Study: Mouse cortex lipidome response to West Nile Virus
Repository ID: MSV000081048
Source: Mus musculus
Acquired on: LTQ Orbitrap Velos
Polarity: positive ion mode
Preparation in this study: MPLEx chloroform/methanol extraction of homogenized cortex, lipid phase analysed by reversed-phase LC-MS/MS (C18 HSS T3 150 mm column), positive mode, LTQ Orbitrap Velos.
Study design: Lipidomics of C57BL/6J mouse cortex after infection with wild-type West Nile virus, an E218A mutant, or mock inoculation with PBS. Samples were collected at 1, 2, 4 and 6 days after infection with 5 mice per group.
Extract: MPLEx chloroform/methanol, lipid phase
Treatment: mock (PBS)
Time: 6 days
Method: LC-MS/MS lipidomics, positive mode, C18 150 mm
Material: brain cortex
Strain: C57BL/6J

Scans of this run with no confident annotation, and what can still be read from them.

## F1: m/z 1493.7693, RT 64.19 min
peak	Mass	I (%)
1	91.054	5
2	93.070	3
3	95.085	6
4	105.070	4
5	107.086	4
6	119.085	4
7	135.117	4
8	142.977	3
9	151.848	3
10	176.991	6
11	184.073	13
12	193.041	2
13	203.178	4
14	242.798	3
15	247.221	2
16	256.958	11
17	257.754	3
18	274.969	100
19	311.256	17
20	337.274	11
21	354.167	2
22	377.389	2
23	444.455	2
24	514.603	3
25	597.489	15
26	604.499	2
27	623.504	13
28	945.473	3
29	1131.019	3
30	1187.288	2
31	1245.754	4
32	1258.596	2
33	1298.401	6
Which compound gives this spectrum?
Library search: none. Formula: undetermined. By mass alone: 95.085 C7H11+, 91.054 C7H7+.

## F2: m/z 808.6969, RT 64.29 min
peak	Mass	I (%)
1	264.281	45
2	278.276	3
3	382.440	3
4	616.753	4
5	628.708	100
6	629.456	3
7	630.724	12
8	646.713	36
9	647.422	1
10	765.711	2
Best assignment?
The ion is C49H94NO7+. A better scan would help confirm this.

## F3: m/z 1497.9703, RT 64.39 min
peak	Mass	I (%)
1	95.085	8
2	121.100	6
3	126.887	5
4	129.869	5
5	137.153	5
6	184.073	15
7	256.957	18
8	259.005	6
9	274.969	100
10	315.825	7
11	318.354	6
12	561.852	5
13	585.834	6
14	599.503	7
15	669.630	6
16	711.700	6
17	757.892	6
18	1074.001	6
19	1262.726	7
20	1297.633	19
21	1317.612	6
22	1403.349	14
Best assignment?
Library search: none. Formula: undetermined. By mass alone: 121.100 C9H13+, 95.085 C7H11+.

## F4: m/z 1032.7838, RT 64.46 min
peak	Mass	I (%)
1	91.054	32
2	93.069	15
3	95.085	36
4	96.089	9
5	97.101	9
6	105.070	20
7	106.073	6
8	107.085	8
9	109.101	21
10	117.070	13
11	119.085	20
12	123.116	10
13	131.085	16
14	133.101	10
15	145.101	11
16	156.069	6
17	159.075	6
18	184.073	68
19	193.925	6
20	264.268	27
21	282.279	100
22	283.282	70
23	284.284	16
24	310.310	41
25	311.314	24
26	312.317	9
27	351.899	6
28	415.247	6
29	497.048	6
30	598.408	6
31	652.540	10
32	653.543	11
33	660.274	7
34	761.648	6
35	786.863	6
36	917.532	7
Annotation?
Ion formula probably C61H109NO9P+. The selected precursor is its M+2 isotope peak. Estimated probability 0.60.

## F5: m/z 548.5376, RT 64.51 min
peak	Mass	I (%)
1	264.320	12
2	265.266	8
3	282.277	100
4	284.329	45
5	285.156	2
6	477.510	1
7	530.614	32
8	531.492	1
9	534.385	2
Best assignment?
The ion is C36H70NO2+. A better scan would help confirm this.

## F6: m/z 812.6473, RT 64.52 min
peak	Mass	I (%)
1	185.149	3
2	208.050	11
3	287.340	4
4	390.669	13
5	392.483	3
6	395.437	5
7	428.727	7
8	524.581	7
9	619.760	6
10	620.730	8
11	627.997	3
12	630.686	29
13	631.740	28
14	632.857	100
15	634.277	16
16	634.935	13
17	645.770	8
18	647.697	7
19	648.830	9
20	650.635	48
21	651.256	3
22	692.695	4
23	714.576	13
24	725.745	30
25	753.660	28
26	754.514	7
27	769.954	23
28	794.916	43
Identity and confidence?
The ion is C47H91NO7P+. A better scan would help confirm this.

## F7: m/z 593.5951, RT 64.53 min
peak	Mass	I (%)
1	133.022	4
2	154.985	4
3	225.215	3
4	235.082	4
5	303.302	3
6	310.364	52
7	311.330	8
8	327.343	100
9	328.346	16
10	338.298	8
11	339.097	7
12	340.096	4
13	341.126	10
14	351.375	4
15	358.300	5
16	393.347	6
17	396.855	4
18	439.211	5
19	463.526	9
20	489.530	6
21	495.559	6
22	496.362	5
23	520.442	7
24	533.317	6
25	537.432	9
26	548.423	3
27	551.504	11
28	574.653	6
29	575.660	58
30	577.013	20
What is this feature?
Ion formula probably C38H77N2O2+.

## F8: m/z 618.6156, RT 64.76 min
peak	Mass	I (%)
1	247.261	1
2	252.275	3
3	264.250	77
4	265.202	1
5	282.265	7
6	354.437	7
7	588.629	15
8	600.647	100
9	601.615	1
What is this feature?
The ion is C41H80NO2+. A better scan would help confirm this. Much of the strong signal is not assigned to this ion.

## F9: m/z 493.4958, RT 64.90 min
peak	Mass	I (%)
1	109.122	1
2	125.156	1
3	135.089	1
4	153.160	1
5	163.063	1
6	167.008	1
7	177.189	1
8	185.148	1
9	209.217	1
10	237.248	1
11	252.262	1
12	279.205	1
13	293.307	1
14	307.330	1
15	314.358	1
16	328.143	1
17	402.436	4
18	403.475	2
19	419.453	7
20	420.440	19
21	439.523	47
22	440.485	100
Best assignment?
Ion formula probably C33H65O2+. This ion alone may not settle the call. Much of the strong signal is not assigned to this ion.

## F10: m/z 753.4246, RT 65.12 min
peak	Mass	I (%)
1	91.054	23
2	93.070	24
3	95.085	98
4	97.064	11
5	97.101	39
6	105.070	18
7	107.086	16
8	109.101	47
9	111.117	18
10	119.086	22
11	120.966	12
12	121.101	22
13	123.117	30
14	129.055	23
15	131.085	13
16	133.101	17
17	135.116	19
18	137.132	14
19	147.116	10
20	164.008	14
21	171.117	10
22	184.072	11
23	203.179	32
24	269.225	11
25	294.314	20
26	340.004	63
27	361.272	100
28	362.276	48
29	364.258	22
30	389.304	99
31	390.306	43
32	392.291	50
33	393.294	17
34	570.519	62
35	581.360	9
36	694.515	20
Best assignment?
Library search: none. Formula: undetermined. By mass alone: 171.117 C13H15+, 147.116 C11H15+, 137.132 C10H17+, 135.116 C10H15+, 133.101 C10H13+, 131.085 C10H11+, 129.055 C6H9O3+, 123.117 C9H15+, 121.101 C9H13+, 119.086 C9H11+, 111.117 C8H15+, 109.101 C8H13+, 107.086 C8H11+, 105.070 C8H9+, 97.101 C7H13+, 95.085 C7H11+, 93.070 C7H9+, 91.054 C7H7+. Possible markers: 91.054 (benzyl or tropylium).

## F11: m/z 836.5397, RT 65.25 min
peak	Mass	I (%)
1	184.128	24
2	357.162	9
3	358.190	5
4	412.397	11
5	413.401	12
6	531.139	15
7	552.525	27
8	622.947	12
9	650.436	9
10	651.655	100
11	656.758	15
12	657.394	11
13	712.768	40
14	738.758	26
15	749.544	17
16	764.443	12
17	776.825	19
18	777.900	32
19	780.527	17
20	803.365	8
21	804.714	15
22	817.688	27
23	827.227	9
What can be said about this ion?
The ion is C46H79NO10P+. A better scan would help confirm this.

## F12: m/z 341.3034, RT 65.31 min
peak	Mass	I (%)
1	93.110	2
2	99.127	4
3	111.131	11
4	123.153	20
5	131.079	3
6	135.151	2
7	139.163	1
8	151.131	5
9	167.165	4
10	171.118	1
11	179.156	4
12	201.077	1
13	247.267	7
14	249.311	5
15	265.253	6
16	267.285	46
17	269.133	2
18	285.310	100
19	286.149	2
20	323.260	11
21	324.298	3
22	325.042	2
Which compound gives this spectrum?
Ion formula probably C21H41O3+. A better scan would help confirm this.

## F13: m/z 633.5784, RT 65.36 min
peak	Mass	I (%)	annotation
1	91.054	1
2	93.070	14	C7H9+
3	95.085	100	C7H11+
4	97.065	3
5	97.101	48	C7H13+
6	99.080	2
7	107.085	12	C8H11+
8	109.101	60	C8H13+
9	111.080	4
10	111.117	20	C8H15+
11	121.101	27	C9H13+
12	123.117	28	C9H15+
13	125.096	2
14	125.132	3
15	135.116	26	C10H15+
16	137.132	9	C10H17+
17	139.111	1
18	149.132	12	C11H17+
19	151.148	4	C11H19+
20	163.148	5	C12H19+
21	165.163	3
22	167.141	1
23	177.163	2
24	179.178	1
25	205.195	1
26	247.243	2
27	264.268	13
28	265.270	9
29	266.285	1
30	275.274	2
31	282.279	2
32	283.283	1
33	292.299	4
34	293.283	4	C20H37O+
35	534.546	2
36	633.578	8	precursor
Which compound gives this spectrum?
Ion formula probably C41H77O4+. Estimated probability 0.81.

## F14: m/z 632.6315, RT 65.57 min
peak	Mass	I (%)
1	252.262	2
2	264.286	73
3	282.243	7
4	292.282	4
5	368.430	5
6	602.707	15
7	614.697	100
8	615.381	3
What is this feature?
Ion formula probably C42H82NO2+. A better scan would help confirm this. Much of the strong signal is not assigned to this ion.

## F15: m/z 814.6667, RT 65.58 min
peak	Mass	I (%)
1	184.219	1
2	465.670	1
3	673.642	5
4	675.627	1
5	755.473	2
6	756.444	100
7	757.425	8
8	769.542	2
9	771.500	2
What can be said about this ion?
Ion formula probably C54H88NO4+. A better scan would help confirm this. Much of the strong signal is not assigned to this ion.

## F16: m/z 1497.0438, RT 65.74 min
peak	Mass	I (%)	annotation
1	95.085	7	C7H11+
2	105.070	5	C8H9+
3	114.102	4
4	119.084	4
5	184.072	8	C5H15NO4P+
6	195.004	4
7	256.959	12
8	274.969	100
9	278.940	16
10	296.950	6
11	311.258	7	C19H35O3+
12	339.292	6
13	340.294	4
14	341.081	4
15	378.703	4
16	576.514	6
17	597.494	4
18	597.547	3
19	598.485	8
20	625.522	10
21	626.523	11
22	724.579	4
23	842.380	4
24	854.415	4
25	917.013	4
26	1242.507	4
27	1268.634	6
28	1297.305	12
29	1340.668	4
Annotation?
Ion formula probably C83H152NO17P2+. Estimated probability 0.64.
